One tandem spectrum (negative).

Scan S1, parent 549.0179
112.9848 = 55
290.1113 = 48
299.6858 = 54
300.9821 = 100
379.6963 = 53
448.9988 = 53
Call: Likely inorganic or metal-containing ion. The spectrum may be mixed. RT = 430 s CE 40.

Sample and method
Species: Triticum aestivum
Mass spectrometer: Thermo Q Exactive HF-X Orbitrap
Extract: 80% methanol
Strain: Zhengmai 7698
Material: grain
Method: negative polarity, C18
Run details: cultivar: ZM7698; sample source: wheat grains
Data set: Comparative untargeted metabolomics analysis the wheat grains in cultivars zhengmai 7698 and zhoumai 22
